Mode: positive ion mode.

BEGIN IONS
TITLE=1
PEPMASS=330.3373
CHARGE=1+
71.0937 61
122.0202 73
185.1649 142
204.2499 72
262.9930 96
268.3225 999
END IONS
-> Tentative composition C20H44NO2+. Eluted at 929 s.

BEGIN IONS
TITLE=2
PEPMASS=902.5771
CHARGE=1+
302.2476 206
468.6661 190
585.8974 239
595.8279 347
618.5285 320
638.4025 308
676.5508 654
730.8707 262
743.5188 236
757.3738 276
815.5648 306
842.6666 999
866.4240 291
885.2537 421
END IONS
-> Tentative composition C47H85NO13P+. A better scan would help confirm this. Much of the strong signal is not assigned to this ion. Eluted at 931 s.

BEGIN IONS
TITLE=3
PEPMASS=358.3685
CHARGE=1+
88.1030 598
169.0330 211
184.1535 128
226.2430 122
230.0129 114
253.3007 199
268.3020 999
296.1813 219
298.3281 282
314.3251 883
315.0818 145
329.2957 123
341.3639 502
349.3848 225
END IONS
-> Tentative composition C22H48NO2+. Eluted at 932 s.

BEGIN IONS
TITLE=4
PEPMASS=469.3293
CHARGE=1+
329.2108 999 C21H29O3+
452.5283 144
END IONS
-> Tentative composition C28H46NaO4+. Estimated probability 0.76. Eluted at 934 s.

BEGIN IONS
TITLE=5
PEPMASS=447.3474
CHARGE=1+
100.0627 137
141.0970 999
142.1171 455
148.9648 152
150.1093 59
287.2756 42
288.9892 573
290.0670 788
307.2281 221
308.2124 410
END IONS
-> Tentative composition C28H47O4+. A better scan would help confirm this. Much of the strong signal is not assigned to this ion. Eluted at 935 s.

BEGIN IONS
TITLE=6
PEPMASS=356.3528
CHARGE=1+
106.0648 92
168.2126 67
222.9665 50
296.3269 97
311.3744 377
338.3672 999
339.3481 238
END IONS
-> Tentative composition C22H46NO2+. Much of the strong signal is not assigned to this ion. Eluted at 939 s.

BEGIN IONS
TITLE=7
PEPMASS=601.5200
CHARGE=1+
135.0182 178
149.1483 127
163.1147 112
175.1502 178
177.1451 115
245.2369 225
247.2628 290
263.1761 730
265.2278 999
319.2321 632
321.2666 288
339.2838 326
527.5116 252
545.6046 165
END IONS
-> Tentative composition C39H69O4+. Much of the strong signal is not assigned to this ion. Eluted at 940 s.

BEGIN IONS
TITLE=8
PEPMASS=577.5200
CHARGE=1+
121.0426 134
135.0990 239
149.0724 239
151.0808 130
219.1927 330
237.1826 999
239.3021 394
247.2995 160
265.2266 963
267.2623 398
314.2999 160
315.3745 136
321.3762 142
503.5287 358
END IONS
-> The ion is C37H69O4+. A better scan would help confirm this. Much of the strong signal is not assigned to this ion. Eluted at 947 s.

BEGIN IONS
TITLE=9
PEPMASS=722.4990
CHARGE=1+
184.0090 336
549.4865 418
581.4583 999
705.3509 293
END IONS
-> Tentative composition C37H73NO10P+. A better scan would help confirm this. Eluted at 947 s.

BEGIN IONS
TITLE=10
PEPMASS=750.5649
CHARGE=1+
184.0204 249
478.3278 150
496.3405 999 C24H51NO7P+
END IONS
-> C40H81NO9P+; most likely C40H80NO9P as [M+H]+. No structure assigned. A better scan would help confirm this. Estimated probability 0.78. Eluted at 952 s.

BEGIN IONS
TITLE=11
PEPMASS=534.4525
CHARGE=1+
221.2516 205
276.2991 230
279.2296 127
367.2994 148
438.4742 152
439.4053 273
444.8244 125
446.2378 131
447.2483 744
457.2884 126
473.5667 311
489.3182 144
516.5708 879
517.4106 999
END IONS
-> Tentative composition C33H60NO4+. Much of the strong signal is not assigned to this ion. Eluted at 954 s.

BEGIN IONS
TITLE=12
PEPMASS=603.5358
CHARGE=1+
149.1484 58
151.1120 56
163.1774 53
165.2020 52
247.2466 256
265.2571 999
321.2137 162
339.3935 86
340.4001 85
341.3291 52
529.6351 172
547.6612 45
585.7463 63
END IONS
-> Tentative composition C39H71O4+. Much of the strong signal is not assigned to this ion. Eluted at 957 s.

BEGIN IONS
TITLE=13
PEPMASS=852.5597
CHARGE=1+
283.0006 999 C11H8O7P+
570.6050 295
592.5723 277
610.4963 60 C36H69NO4P+
END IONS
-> Probably PI 34:2, C43H79O13P, as [M+NH4]+. A better scan would help confirm this. Estimated probability 0.71. Eluted at 959 s.

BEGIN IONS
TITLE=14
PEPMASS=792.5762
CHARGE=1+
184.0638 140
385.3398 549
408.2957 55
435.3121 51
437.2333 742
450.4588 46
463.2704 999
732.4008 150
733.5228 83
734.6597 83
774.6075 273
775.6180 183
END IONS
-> A weak lead: PS 36:0, C42H82NO10P, [M+H]+. Eluted at 961 s.

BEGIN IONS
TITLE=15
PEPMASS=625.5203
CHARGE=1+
91.0542 306 C7H7+
93.0700 307 C7H9+
95.0856 548 C7H11+
97.1012 226 C7H13+
105.0699 204 C8H9+
109.1013 313 C8H13+
117.0698 187 C9H9+
119.0855 238 C9H11+
131.0856 274 C10H11+
133.1012 202 C10H13+
145.1013 193 C11H13+
339.2900 156 C21H39O3+
341.3051 999 C21H41O3+
625.5190 559 C41H69O4+ (precursor)
END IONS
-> Tentative composition C41H69O4+. Eluted at 965 s.

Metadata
Sample origin: Homo sapiens
Acquired on: LTQ Orbitrap Velos
Preparation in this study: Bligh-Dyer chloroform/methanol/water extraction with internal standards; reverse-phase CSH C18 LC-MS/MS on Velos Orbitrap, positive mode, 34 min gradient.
Treatment: viral protein N plasmid
Time: 48 h
Strain: HEK293T
Material: cells
Project: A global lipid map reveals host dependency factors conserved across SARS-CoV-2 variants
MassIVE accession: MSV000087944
